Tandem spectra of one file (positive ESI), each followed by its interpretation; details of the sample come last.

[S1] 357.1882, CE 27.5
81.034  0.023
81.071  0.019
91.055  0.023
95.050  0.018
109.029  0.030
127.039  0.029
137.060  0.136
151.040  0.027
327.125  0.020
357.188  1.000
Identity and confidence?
Low-mass fragments fit 137.060 C8H9O2+, 127.039 C6H7O3+, 109.029 C6H5O2+, 95.050 C6H7O+, 91.055 C7H7+. Often a marker: 91.055 (benzyl or tropylium); isomers are possible. Tentative formulas, best first: C16H30NaO7+ (score 0.15, explains 73%). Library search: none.

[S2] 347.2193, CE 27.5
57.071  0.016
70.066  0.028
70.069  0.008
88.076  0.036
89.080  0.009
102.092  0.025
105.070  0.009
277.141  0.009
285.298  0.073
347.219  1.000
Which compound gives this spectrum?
Low-mass fragments fit 105.070 C8H9+, 102.092 C5H12NO+, 88.076 C4H10NO+. Formula: undetermined. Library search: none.

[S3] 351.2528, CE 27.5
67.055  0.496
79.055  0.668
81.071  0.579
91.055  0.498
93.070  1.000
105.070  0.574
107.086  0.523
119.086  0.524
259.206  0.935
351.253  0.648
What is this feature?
Ion C21H35O4+, likely [M+H]+ of C21H34O4; structure open. Confidence 0.93.
Peak assignments: 67.055 C5H7+; 79.055 C6H7+; 81.071 C6H9+; 91.055 C7H7+; 93.070 C7H9+; 105.070 C8H9+; 107.086 C8H11+; 119.086 C9H11+; 259.206 C18H27O+ (loss of C3H8O3); 351.253 C21H35O4+ precursor

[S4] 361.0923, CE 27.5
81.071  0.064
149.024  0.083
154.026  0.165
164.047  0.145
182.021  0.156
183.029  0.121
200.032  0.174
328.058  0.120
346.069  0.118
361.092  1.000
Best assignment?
Tentative composition C18H17O8+. Likely class: Flavonoids. Confidence 0.86.
Peak assignments: 81.071 C6H9+; 149.024 C8H5O3+; 154.026 C7H6O4+•; 164.047 C9H8O3+•; 182.021 C8H6O5+•; 183.029 C8H7O5+; 200.032 C8H8O6+•; 328.058 C17H12O7+•; 346.069 C17H14O8+•; 361.092 C18H17O8+ precursor
Ranked candidates for C18H16O8 [M+H]+: 0.30 Arcapillin, COc1cc(-c2cc(=O)c3c(O)c(OC)c(OC)cc3o2)c(O)cc1O; 0.04 3,5,2'-Trihydroxy-7,8,4'-trimethoxyflavone, COc1ccc(-c2oc3c(OC)c(OC)cc(O)c3c(=O)c2O)c(O)c1; 0.66 not listed

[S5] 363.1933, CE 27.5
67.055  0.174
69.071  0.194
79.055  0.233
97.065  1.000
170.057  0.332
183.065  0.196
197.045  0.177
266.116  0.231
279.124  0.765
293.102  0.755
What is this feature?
Low-mass fragments fit 97.065 C6H9O+. Formula: undetermined. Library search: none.

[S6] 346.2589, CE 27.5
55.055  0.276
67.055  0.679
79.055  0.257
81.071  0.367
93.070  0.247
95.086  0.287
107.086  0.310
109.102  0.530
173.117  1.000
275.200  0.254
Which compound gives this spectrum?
Ion C18H36NO5+, likely [M+NH4]+ of C18H32O5; structure open. Likely class: Fatty Acyls. Confidence 0.83.
Peak assignments: 55.055 C4H7+; 67.055 C5H7+; 79.055 C6H7+; 81.071 C6H9+; 93.070 C7H9+; 95.086 C7H11+; 107.086 C8H11+; 109.102 C8H13+; 173.117 C9H17O3+; 275.200 C18H27O2+ (loss of H9NO3)

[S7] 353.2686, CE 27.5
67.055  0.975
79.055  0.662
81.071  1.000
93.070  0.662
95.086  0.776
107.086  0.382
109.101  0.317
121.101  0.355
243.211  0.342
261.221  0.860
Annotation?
Tentatively the lipid MG 18:3 (C21H36O4, [M+H]+). Confidence 0.57.
Peak assignments: 67.055 C5H7+; 79.055 C6H7+; 81.071 C6H9+; 93.070 C7H9+; 95.086 C7H11+; 107.086 C8H11+; 109.101 C8H13+; 121.101 C9H13+; 243.211 C18H27+; 261.221 C18H29O+ (loss of C3H8O3)

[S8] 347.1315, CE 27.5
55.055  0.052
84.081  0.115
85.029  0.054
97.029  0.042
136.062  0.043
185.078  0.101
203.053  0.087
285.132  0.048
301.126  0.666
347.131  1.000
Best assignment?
Losses from the precursor: CH2O2 to 301.126, C6H10O5 to 185.078. Low-mass fragments fit 136.062 C5H6N5+, 97.029 C5H5O2+, 85.029 C4H5O2+. Formula: undetermined. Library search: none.

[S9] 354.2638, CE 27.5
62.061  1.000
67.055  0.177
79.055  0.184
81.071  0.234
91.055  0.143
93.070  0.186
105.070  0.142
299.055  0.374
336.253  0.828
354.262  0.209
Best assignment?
Ion C20H36NO4+, likely [M+H]+ of C20H35NO4; structure open. Confidence 0.79.
Peak assignments: 62.061 C2H8NO+; 67.055 C5H7+; 79.055 C6H7+; 81.071 C6H9+; 91.055 C7H7+; 93.070 C7H9+; 105.070 C8H9+; 336.253 C20H34NO3+ (loss of H2O); 354.262 C20H36NO4+ precursor

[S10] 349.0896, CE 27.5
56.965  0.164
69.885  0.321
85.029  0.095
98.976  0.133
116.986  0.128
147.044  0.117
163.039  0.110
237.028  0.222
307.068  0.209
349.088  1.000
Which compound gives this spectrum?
Low-mass fragments fit 85.029 C4H5O2+. Formula: undetermined. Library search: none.

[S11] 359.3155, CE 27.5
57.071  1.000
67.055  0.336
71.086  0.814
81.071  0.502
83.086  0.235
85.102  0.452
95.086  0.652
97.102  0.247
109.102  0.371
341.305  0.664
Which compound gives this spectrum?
Likely the lipid MG 18:0 (C21H42O4, [M+H]+). Confidence 0.75.
Peak assignments: 57.071 C4H9+; 67.055 C5H7+; 71.086 C5H11+; 81.071 C6H9+; 83.086 C6H11+; 85.102 C6H13+; 95.086 C7H11+; 97.102 C7H13+; 109.102 C8H13+; 341.305 C21H41O3+ (loss of H2O)

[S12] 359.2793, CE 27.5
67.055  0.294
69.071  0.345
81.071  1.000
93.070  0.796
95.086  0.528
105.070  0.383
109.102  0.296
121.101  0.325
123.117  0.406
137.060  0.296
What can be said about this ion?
Ion C20H39O5+, likely [M+H]+ of C20H38O5; structure open. Confidence 0.70.
Peak assignments: 67.055 C5H7+; 69.071 C5H9+; 81.071 C6H9+; 93.070 C7H9+; 95.086 C7H11+; 105.070 C8H9+; 109.102 C8H13+; 121.101 C9H13+; 123.117 C9H15+; 137.060 C8H9O2+

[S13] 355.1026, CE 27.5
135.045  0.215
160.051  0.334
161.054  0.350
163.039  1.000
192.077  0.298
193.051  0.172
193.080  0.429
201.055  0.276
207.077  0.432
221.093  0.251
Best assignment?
Tentatively Chlorogenic Acid, O=C(C=Cc1ccc(O)c(O)c1)OC1CC(O)(C(=O)O)CC(O)C1O or a related isomer (C16H18O9, [M+H]+).

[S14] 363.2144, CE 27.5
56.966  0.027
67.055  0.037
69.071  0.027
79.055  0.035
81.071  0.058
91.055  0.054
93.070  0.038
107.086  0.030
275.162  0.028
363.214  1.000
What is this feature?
Low-mass fragments fit 107.086 C8H11+, 93.070 C7H9+. Formula: undetermined. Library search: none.

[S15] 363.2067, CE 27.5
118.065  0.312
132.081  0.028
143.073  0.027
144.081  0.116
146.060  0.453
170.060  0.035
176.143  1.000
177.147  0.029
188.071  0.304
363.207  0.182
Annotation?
Tentative composition C23H27N2O2+. Confidence 0.83.
Peak assignments: 118.065 C8H8N+; 144.081 C10H10N+; 146.060 C9H8NO+; 176.143 C12H18N+; 188.071 C11H10NO2+; 363.207 C23H27N2O2+ precursor

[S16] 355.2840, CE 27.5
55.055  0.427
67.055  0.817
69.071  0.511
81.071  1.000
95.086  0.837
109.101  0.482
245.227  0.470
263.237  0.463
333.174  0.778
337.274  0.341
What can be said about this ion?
Ion C21H39O4+, likely [M+H]+ of C21H38O4; structure open. Confidence 0.94.
Peak assignments: 55.055 C4H7+; 67.055 C5H7+; 69.071 C5H9+; 81.071 C6H9+; 95.086 C7H11+; 109.101 C8H13+; 245.227 C18H29+; 263.237 C18H31O+ (loss of C3H8O3); 337.274 C21H37O3+ (loss of H2O)

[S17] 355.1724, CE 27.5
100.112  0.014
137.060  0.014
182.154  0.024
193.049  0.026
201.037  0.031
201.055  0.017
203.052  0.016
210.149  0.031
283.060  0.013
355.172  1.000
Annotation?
Low-mass fragments fit 100.112 C6H14N+. Formula: undetermined. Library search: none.

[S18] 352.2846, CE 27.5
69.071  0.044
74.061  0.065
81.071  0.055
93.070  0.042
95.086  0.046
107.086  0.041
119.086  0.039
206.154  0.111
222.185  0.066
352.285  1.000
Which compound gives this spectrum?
Ion C21H38NO3+, likely [M+H]+ of C21H37NO3; structure open. Confidence 0.84.
Peak assignments: 69.071 C5H9+; 74.061 C3H8NO+; 81.071 C6H9+; 93.070 C7H9+; 95.086 C7H11+; 107.086 C8H11+; 119.086 C9H11+; 206.154 C13H20NO+; 222.185 C14H24NO+; 352.285 C21H38NO3+ precursor

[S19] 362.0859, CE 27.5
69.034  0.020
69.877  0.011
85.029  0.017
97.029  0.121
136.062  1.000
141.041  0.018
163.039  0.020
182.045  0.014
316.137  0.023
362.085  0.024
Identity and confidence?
Ion C11H17N5O7P+, likely [M+H]+ of C11H16N5O7P; structure open. Confidence 0.88.
Peak assignments: 97.029 C5H5O2+; 136.062 C5H6N5+; 362.085 C11H17N5O7P+ precursor
Ranked candidates for C11H16N5O7P [M+H]+: 0.30 COP(=O)(O)OCC1OC(n2cnc3c(N)ncnc32)C(O)C1O; 0.70 not listed

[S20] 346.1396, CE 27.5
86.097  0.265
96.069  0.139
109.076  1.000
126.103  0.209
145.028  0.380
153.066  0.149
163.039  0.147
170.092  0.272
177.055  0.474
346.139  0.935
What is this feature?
Ion C17H20N3O5+, likely [M+H]+ of C17H19N3O5; structure open. Confidence 0.88.
Peak assignments: 86.097 C5H12N+; 109.076 C6H9N2+; 126.103 C6H12N3+; 145.028 C9H5O2+; 153.066 C7H9N2O2+; 163.039 C9H7O3+; 170.092 C7H12N3O2+; 177.055 C10H9O3+; 346.139 C17H20N3O5+ precursor
Ranked candidates for C17H19N3O5 [M+H]+: 0.19 COc1cc(C=CC(=O)NC(Cc2cncn2C)C(=O)O)ccc1O (in silico); 0.81 not listed

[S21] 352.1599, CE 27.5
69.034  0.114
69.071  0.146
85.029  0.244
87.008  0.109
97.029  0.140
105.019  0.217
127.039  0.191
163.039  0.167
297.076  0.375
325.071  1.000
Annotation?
Low-mass fragments fit 127.039 C6H7O3+, 105.019 C3H5O4+, 97.029 C5H5O2+. Formula: undetermined. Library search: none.

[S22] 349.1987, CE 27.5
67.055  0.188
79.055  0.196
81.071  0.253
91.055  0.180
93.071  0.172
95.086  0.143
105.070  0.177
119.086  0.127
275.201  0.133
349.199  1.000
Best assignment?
Ion C18H30NaO5+, likely [M+Na]+ of C18H30O5; structure open. Confidence 0.81.
Peak assignments: 67.055 C5H7+; 79.055 C6H7+; 81.071 C6H9+; 91.055 C7H7+; 93.071 C7H9+; 95.086 C7H11+; 105.070 C8H9+; 119.086 C9H11+; 275.201 C18H27O2+ (loss of H3NaO3); 349.199 C18H30NaO5+ precursor

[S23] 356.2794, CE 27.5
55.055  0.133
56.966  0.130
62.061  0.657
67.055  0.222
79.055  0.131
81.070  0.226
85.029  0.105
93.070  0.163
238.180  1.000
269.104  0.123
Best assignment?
Ion C20H38NO4+, likely [M+H]+ of C20H37NO4; structure open. Likely class: Organonitrogen compounds. Confidence 0.85.
Peak assignments: 55.055 C4H7+; 62.061 C2H8NO+; 67.055 C5H7+; 79.055 C6H7+; 81.070 C6H9+; 85.029 C4H5O2+; 93.070 C7H9+; 238.180 C14H24NO2+

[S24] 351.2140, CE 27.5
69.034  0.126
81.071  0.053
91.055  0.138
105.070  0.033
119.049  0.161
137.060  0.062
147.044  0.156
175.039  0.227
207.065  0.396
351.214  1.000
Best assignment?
Tentative composition C18H32NaO5+. The call may need more than this one scan. Confidence 0.62.
Peak assignments: 69.034 C4H5O+; 81.071 C6H9+; 91.055 C7H7+; 105.070 C8H9+; 119.049 C8H7O+; 137.060 C8H9O2+; 147.044 C9H7O2+; 351.214 C18H32NaO5+ precursor

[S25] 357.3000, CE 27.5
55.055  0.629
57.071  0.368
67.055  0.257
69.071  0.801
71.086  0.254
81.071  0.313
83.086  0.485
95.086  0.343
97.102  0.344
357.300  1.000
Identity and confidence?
Tentatively the lipid MG 18:1 (C21H40O4, [M+H]+). Confidence 0.50.
Peak assignments: 55.055 C4H7+; 57.071 C4H9+; 67.055 C5H7+; 69.071 C5H9+; 71.086 C5H11+; 81.071 C6H9+; 83.086 C6H11+; 95.086 C7H11+; 97.102 C7H13+; 357.300 C21H41O4+ precursor

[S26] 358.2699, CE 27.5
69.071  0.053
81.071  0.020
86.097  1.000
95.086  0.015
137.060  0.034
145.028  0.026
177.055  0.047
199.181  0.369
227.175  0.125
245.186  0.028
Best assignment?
Ion C18H36N3O4+, likely [M+H]+ of C18H35N3O4; structure open. Confidence 0.97.
Peak assignments: 69.071 C5H9+; 86.097 C5H12N+; 177.055 C10H9O3+; 199.181 C11H23N2O+; 227.175 C12H23N2O2+
Ranked candidates for C18H35N3O4 [M+H]+: 0.15 Leu-leu-leu, CC(C)CC(N)C(=O)NC(CC(C)C)C(=O)NC(CC(C)C)C(=O)O; 0.04 Ile-Ile-Ile, CCC(C)C(N)C(=O)NC(C(=O)NC(C(=O)O)C(C)CC)C(C)CC; 0.81 not listed

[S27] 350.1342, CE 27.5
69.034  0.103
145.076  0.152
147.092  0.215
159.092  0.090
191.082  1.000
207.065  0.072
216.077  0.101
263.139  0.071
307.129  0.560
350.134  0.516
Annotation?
Ion C16H20N3O6+, likely [M+H]+ of C16H19N3O6; structure open. Confidence 0.75.
Peak assignments: 69.034 C4H5O+; 145.076 C9H9N2+; 147.092 C9H11N2+; 159.092 C10H11N2+; 191.082 C10H11N2O2+; 207.065 C11H11O4+; 216.077 C11H10N3O2+; 263.139 C14H19N2O3+ (loss of C2HNO3); 307.129 C15H19N2O5+ (loss of HNCO); 350.134 C16H20N3O6+ precursor

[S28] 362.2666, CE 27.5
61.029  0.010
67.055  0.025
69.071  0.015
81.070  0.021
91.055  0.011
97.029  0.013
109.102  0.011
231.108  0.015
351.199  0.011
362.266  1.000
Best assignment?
Low-mass fragments fit 109.102 C8H13+, 97.029 C5H5O2+, 91.055 C7H7+, 81.070 C6H9+. Often a marker: 91.055 (benzyl or tropylium); isomers are possible. Formula: undetermined. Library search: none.

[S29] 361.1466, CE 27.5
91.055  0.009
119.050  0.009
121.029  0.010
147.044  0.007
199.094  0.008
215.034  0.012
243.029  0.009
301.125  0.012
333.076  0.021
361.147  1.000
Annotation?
Losses from the precursor: C2H4O2 to 301.125, C6H10O5 to 199.094. Formula: undetermined. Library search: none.

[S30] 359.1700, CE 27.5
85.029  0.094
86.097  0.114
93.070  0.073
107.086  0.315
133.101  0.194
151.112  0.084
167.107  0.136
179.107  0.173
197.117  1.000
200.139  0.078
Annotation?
Losses from the precursor: C6H10O5 to 197.117, C6H12O6 to 179.107. Low-mass fragments fit 167.107 C10H15O2+, 151.112 C10H15O+, 133.101 C10H13+, 107.086 C8H11+, 93.070 C7H9+. Formula: undetermined. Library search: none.

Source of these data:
Study organism: Wisteria sinensis
Instrument: Q Exactive
Project: Reference metabolome of Wisteria sinensis, several tissues, redundant spectra removed
